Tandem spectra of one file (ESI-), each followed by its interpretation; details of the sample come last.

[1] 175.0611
175.061;1.00 "precursor"
146.961;0.25
72.993;0.25 "C2HO3-"
113.061;0.21 "C6H9O2-"
Assignment: Composition C7H11O5-; not identified further. (p = 1.00).

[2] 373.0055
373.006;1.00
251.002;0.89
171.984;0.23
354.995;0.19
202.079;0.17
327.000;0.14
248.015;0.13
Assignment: Neutral losses: H2O to 354.995, CH2O2 to 327.000. Ranked ion formulas (unconfirmed): C17H10ClN2O4S-, score 0.76. Under C17H10ClN2O4S-: fragment formulas: 354.995 C17H8ClN2O3S-, 327.000 C16H8ClN2O2S-. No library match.

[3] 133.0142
133.015;1.00 "precursor"
115.004;0.69 "C4H3O4-"
71.014;0.22 "C3H3O2-"
Assignment: Composition C4H5O5-; not identified further. A better scan would help confirm this. (p = 0.98).

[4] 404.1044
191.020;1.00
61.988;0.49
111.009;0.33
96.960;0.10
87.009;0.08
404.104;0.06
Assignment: Small ions: 111.009 C5H3O3-, 87.009 C3H3O3-. No confident formula. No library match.

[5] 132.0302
88.040;1.00 "C3H6NO2-"
132.030;0.83 "precursor"
43.999;0.55
115.004;0.45 "C4H3O4-"
Assignment: Likely Aspartic acid, NC(CC(=O)O)C(=O)O (C4H7NO4, [M-H]-). Class: Carboxylic acids and derivatives. (p = 0.81).
Chance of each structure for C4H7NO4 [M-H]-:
- Aspartic acid, NC(CC(=O)O)C(=O)O: 0.81
- none of these: 0.19

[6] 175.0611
175.061;1.00 "precursor"
72.993;0.25 "C2HO3-"
113.061;0.19 "C6H9O2-"
146.961;0.16
157.051;0.11 "C7H9O4-"
Assignment: [M-H]- of C7H12O5; best candidate, uncertain: 3-isopropylmalate, CC(C)C(C(=O)O)C(O)C(=O)O. (p = 0.61).
Chance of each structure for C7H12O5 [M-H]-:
- 3-isopropylmalate, CC(C)C(C(=O)O)C(O)C(=O)O: 0.61
- 3-propylmalic acid, CCCC(C(=O)O)C(O)C(=O)O: 0.09
- none of these: 0.30

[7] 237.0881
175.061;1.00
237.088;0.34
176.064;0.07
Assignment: C11H13N2O4-; most likely C11H14N2O4 as [M-H]-. No structure assigned. Much of the strong signal is not assigned to this ion.

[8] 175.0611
175.061;1.00 "precursor"
146.961;0.25
72.993;0.24 "C2HO3-"
113.061;0.21 "C6H9O2-"
Assignment: Composition C7H11O5-; not identified further. (p = 1.00).

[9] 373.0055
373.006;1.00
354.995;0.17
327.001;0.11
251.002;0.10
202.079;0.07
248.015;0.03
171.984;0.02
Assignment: Neutral losses: H2O to 354.995, CH2O2 to 327.001. Ranked ion formulas (unconfirmed): C17H10ClN2O4S-, score 0.74. Under C17H10ClN2O4S-: assigned ions: 354.995 C17H8ClN2O3S-, 327.001 C16H8ClN2O2S-. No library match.

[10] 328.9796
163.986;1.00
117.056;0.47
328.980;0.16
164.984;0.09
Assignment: Composition C12H9O7S2-; not identified further. A better scan would help confirm this. Much of the strong signal is not assigned to this ion.

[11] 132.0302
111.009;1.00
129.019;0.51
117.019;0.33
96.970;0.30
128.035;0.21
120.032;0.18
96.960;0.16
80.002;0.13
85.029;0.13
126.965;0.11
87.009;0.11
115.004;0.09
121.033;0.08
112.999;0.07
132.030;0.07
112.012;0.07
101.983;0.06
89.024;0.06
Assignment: C4H6NO4-; most likely C4H7NO4 as [M-H]-. No structure assigned. Much of the strong signal is not assigned to this ion.

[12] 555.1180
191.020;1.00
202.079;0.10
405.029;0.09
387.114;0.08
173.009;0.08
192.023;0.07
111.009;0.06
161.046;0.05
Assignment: Small ions: 173.009 C6H5O6-, 161.046 C6H9O5-, 111.009 C5H3O3-. No confident formula. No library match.

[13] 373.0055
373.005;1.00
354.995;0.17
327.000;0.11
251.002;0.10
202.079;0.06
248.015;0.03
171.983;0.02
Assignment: Neutral losses: H2O to 354.995, CH2O2 to 327.000. Ranked ion formulas (unconfirmed): C17H10ClN2O4S-, score 0.74. Under C17H10ClN2O4S-: peaks explained: 354.995 C17H8ClN2O3S-, 327.000 C16H8ClN2O2S-. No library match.

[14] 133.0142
133.015;1.00 "precursor"
115.004;0.67 "C4H3O4-"
71.014;0.21 "C3H3O2-"
Assignment: Composition C4H5O5-; not identified further. A better scan would help confirm this. (p = 0.98).

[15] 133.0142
133.015;1.00 "precursor"
115.004;0.68 "C4H3O4-"
71.014;0.22 "C3H3O2-"
Assignment: Composition C4H5O5-; not identified further. A better scan would help confirm this. (p = 0.98).

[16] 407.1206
306.110;1.00 "C14H16N3O5-"
92.051;0.33 "C6H6N-"
136.040;0.27 "C7H6NO2-"
128.035;0.23 "C5H6NO3-"
407.121;0.17 "precursor"
133.077;0.15 "C8H9N2-"
202.079;0.13
288.099;0.11 "C14H14N3O4-"
177.067;0.10 "C9H9N2O2-"
151.051;0.10 "C7H7N2O2-"
169.062;0.09 "C7H9N2O3-"
Assignment: C17H19N4O8-; most likely C17H20N4O8 as [M-H]-. No structure assigned. Class: Carboxylic acids and derivatives. (p = 0.88).
Chance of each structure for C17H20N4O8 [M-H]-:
- CC(=NNc1ccccc1C(=O)NC(CCC(=O)O)C(=O)O)C(=O)NCC(=O)O (in silico): 0.11
- none of these: 0.89

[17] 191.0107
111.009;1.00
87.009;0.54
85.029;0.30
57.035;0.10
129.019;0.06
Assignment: Small ions: 129.019 C5H5O4-, 111.009 C5H3O3-, 87.009 C3H3O3-, 85.029 C4H5O2-, 57.035 C3H5O-. No confident formula. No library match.

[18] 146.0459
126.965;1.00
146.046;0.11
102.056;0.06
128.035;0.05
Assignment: Composition C5H8NO4-; not identified further. Much of the strong signal is not assigned to this ion.

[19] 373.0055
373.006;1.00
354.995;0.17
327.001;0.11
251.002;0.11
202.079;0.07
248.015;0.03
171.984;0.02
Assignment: Neutral losses: H2O to 354.995, CH2O2 to 327.001. Ranked ion formulas (unconfirmed): C17H10ClN2O4S-, score 0.74. Under C17H10ClN2O4S-: assigned ions: 354.995 C17H8ClN2O3S-, 327.001 C16H8ClN2O2S-. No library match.

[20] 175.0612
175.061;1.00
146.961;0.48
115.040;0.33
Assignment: Composition C7H11O5-; not identified further.

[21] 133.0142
133.015;1.00 "precursor"
115.004;0.66 "C4H3O4-"
71.014;0.21 "C3H3O2-"
Assignment: Composition C4H5O5-; not identified further. A better scan would help confirm this. (p = 0.98).

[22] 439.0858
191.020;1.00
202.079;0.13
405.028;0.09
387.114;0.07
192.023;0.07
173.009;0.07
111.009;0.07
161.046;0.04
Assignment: Small ions: 173.009 C6H5O6-, 111.009 C5H3O3-. No confident formula. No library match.

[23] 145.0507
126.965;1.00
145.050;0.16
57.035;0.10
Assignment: Composition C6H9O4-; not identified further. Much of the strong signal is not assigned to this ion.

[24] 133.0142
133.015;1.00 "precursor"
115.004;0.67 "C4H3O4-"
71.014;0.24 "C3H3O2-"
Assignment: Composition C4H5O5-; not identified further. A better scan would help confirm this. (p = 0.98).

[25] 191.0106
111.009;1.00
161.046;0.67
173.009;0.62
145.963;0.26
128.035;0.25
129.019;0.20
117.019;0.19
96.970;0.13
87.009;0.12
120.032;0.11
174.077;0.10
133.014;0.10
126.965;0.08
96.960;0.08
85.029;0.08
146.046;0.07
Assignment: Small ions: 129.019 C5H5O4-, 128.035 C5H6NO3-, 117.019 C4H5O4-, 111.009 C5H3O3-, 87.009 C3H3O3-, 85.029 C4H5O2-. No confident formula. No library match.
